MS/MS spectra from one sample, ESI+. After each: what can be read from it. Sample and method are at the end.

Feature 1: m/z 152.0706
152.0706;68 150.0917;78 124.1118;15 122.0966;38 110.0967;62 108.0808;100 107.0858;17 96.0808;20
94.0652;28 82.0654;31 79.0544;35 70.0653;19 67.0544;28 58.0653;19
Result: Likely formula C8H9NO2 ([M+H]+, ion C8H10NO2+). The spectrum may be mixed. Retention 1.1 min. CE 57.
Annotated peaks: 152.0706 precursor; 108.0808 C7H10N+ loss of CO2; 96.0808 C6H10N+ loss of C2O2; 94.0652 C6H8N+ loss of C2H2O2; 82.0654 C5H8N+ loss of C3H2O2; 79.0544 C6H7+ loss of C2H3NO2; 70.0653 C4H8N+ loss of C4H2O2; 67.0544 C5H7+ loss of C3H3NO2
Structure candidates for C8H9NO2 [M+H]+, most likely first: Acetaminophen, CC(=O)Nc1ccc(O)cc1 (6%); 4-(Methylamino)benzoic acid, CNc1ccc(C(=O)O)cc1 (4%); something else (90%)

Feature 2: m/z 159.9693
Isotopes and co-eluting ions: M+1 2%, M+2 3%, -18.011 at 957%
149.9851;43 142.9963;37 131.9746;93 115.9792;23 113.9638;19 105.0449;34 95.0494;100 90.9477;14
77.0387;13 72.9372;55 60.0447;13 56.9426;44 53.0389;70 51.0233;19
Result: Probably not a sample metabolite as such: iron adduct ion, FeC3H6NO3+. A better scan would help confirm this. Retention 1.2 min. CE 57.

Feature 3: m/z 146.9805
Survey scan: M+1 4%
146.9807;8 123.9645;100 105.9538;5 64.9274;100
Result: Reads as inorganic or metal-containing ion. Retention 1.2 min. CE 57.

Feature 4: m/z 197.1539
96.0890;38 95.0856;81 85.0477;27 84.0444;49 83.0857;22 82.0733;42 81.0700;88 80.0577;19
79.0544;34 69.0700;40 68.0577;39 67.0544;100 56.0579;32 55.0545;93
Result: By mass alone: 95.0856 C7H11+, 83.0857 C6H11+, 81.0700 C6H9+, 79.0544 C6H7+, 69.0700 C5H9+, 67.0544 C5H7+, 55.0545 C4H7+. The spectrum may be mixed. Retention 1.1 min. CE 57.

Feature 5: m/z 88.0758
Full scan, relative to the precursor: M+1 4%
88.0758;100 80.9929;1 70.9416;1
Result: Composition C4H10NO+; not identified further. A better scan would help confirm this. Retention 1.2 min. CE 57.

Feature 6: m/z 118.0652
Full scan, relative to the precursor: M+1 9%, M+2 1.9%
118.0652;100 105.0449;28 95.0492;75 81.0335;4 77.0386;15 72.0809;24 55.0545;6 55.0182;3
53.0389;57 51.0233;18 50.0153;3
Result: Composition C8H8N+; not identified further. Retention 1.1 min. CE 57.

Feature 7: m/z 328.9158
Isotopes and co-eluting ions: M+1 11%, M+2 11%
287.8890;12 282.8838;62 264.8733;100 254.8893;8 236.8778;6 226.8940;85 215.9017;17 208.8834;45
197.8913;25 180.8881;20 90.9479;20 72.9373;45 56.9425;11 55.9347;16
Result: Reads as inorganic or metal-containing ion. Retention 1.2 min. CE 57.

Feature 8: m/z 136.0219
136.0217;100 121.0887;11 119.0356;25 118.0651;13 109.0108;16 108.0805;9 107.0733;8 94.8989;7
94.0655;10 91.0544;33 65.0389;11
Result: Tentative composition C7H6NS+. The spectrum may be mixed. Retention 1.2 min. CE 57.

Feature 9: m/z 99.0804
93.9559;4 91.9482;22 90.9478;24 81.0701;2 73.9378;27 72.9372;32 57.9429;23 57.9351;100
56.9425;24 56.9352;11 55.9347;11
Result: Reads as inorganic or metal-containing ion. The spectrum may be mixed. Retention 1.1 min. CE 57.

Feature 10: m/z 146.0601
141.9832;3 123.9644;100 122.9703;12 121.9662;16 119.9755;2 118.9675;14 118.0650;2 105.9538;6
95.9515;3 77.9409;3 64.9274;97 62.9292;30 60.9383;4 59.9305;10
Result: Reads as inorganic or metal-containing ion. The spectrum may be mixed. Retention 1.1 min. CE 57.

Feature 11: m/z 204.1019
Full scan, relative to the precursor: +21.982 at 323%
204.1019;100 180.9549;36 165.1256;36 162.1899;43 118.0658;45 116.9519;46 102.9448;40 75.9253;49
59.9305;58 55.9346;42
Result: Tentative composition C12H14NO2+. A better scan would help confirm this. Some main peaks are unassigned, so the spectrum may be mixed. Retention 1.2 min. CE 57.

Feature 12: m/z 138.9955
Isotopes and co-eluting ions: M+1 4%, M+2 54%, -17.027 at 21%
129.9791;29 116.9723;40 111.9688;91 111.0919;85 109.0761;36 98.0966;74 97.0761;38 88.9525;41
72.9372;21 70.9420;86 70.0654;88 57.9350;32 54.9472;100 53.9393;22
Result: Reads as inorganic or metal-containing ion. Retention 1.2 min. CE 57.

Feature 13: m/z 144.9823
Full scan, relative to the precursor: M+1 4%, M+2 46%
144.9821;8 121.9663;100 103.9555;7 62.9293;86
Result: Reads as inorganic or metal-containing ion. Retention 1.1 min. CE 57.

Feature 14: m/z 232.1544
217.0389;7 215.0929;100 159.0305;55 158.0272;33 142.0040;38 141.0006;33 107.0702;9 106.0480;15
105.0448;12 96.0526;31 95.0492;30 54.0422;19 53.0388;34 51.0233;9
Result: Tentative composition C11H22NO4+. A better scan would help confirm this. Some main peaks are unassigned, so the spectrum may be mixed. Retention 1.1 min. CE 57.

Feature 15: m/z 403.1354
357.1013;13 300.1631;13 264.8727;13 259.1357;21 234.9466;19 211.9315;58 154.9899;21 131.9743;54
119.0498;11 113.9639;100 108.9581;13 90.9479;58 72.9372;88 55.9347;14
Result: Probably not a sample metabolite as such: iron adduct ion, FeC16H31N2O4S+. Retention 1.1 min. CE 57.

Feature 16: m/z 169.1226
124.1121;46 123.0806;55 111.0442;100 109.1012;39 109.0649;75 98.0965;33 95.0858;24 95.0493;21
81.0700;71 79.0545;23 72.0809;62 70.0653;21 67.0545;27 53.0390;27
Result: Mass differences fit C2H6O to 123.0806, C2H4O2 to 109.1012. By mass alone: 124.1121 C8H14N+, 123.0806 C8H11O+, 111.0442 C6H7O2+, 109.1012 C8H13+, 109.0649 C7H9O+, 98.0965 C6H12N+, 95.0858 C7H11+, 95.0493 C6H7O+, 81.0700 C6H9+, 79.0545 C6H7+, 67.0545 C5H7+, 53.0390 C4H5+. The spectrum may be mixed. Retention 1.1 min. CE 57.

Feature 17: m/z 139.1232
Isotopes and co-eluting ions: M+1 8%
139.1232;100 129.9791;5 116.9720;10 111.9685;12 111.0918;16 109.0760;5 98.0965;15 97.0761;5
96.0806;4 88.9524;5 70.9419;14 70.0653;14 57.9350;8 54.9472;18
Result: Tentative composition C8H15N2+. Retention 1.2 min. CE 57.

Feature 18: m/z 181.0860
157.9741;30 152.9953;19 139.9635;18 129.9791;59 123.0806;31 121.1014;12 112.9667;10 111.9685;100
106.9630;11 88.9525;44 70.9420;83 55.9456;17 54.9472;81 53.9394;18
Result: Tentative composition C10H13O3+. This spectrum alone may not be enough to confirm it. Some main peaks are unassigned, so the spectrum may be mixed. The spectrum may be mixed. Retention 1.1 min. CE 57.

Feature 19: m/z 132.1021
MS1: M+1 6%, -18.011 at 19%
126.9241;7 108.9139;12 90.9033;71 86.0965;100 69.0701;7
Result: Tentatively Leucine, CC(C)CC(N)C(=O)O or a related isomer (C6H13NO2, [M+H]+). Class: Carboxylic acids and derivatives. Retention 1.2 min. CE 57.
Annotated peaks: 86.0965 C5H12N+ loss of CH2O2; 69.0701 C5H9+ loss of CH5NO2
Structure candidates for C6H13NO2 [M+H]+, most likely first: Leucine, CC(C)CC(N)C(=O)O (55%); Isoleucine, CCC(C)C(N)C(=O)O (10%); something else (35%)

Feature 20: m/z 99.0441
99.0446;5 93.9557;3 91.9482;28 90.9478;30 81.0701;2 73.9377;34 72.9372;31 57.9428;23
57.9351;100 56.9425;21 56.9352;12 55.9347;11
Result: Reads as inorganic or metal-containing ion. The spectrum may be mixed. Retention 1.1 min. CE 57.

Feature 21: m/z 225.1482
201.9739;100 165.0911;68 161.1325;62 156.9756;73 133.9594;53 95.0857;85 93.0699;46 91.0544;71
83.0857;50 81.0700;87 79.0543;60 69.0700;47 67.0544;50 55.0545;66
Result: Tentative composition C13H21O3+. The spectrum may be mixed. Retention 1.1 min. CE 57.
Annotated peaks: 165.0911 C10H13O2+ loss of C3H8O; 161.1325 C12H17+ loss of CH2O2 + H2O; 95.0857 C7H11+ loss of C6H10O3; 93.0699 C7H9+ loss of C6H12O3; 91.0544 C7H7+ loss of C6H14O3; 83.0857 C6H11+ loss of C7H10O3; 81.0700 C6H9+ loss of C7H12O3; 79.0543 C6H7+ loss of C7H14O3; 69.0700 C5H9+ loss of C8H12O3; 67.0544 C5H7+ loss of C8H14O3; 55.0545 C4H7+ loss of C9H14O3

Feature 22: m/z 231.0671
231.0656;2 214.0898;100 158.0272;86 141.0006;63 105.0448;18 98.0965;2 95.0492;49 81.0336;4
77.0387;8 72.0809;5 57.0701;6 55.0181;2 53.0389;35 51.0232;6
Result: By mass alone: 105.0448 C6H5N2+, 95.0492 C6H7O+, 77.0387 C6H5+, 57.0701 C4H9+, 53.0389 C4H5+, 51.0232 C4H3+. The spectrum may be mixed. Retention 1.0 min. CE 57.

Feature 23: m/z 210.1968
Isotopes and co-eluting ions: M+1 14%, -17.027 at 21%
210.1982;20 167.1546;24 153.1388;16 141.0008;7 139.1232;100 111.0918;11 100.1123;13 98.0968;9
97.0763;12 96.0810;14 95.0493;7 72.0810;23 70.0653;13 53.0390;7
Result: Tentative composition C12H24N3+. Retention 1.2 min. CE 57.
Annotated peaks: 210.1982 precursor; 167.1546 C10H19N2+ loss of C2H5N; 153.1388 C9H17N2+ loss of C3H7N; 139.1232 C8H15N2+ loss of C4H9N; 111.0918 C6H11N2+ loss of C6H13N; 100.1123 C6H14N+ loss of C6H10N2; 98.0968 C6H12N+ loss of C6H12N2; 97.0763 C5H9N2+ loss of C7H15N; 96.0810 C6H10N+ loss of C6H14N2; 72.0810 C4H10N+ loss of C8H14N2; 70.0653 C4H8N+ loss of C8H16N2; 53.0390 C4H5+ loss of C8H19N3

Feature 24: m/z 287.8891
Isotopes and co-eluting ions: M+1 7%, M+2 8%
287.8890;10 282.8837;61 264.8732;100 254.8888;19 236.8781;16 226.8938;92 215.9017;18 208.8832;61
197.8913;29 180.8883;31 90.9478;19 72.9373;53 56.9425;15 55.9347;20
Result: Reads as inorganic or metal-containing ion. Retention 1.2 min. CE 57.

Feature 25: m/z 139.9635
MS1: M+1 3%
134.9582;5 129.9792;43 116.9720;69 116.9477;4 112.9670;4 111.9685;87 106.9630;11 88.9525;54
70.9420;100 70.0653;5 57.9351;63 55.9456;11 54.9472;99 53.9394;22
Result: Reads as inorganic or metal-containing ion. Retention 1.2 min. CE 57.

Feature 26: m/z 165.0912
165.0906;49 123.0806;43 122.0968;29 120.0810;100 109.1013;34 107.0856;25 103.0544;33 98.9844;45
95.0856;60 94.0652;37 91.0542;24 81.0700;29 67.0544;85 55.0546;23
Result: Mass differences fit C2H2O to 123.0806. By mass alone: 123.0806 C8H11O+, 120.0810 C8H10N+, 109.1013 C8H13+, 107.0856 C8H11+, 103.0544 C8H7+, 95.0856 C7H11+, 94.0652 C6H8N+, 91.0542 C7H7+, 81.0700 C6H9+, 67.0544 C5H7+, 55.0546 C4H7+. Possible markers: 120.0810 (phenylalanine immonium), 91.0542 (benzyl or tropylium). The spectrum may be mixed. Retention 1.1 min. CE 57.

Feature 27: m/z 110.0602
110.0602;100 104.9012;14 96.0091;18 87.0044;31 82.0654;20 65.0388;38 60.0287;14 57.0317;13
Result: Likely formula C6H7NO ([M+H]+, ion C6H8NO+). The spectrum may be mixed. Retention 1.2 min. CE 57.

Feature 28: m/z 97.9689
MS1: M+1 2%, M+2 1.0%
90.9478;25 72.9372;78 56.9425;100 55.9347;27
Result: Reads as inorganic or metal-containing ion. Retention 1.1 min. CE 57.

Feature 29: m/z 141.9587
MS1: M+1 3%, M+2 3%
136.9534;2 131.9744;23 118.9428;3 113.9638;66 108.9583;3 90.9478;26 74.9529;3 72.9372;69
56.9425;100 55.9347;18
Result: Reads as inorganic or metal-containing ion. Retention 1.1 min. CE 57.

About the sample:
Organism listed for the study: Eggerthella lenta
Mass spectrometer: Thermo Q Exactive HF hybrid Orbitrap
This injection: strain: c; chromatography: HILIC; ACQUITY UPLC BEH Amide (150 x 2.1mm,1.7um); arg group: R
Project: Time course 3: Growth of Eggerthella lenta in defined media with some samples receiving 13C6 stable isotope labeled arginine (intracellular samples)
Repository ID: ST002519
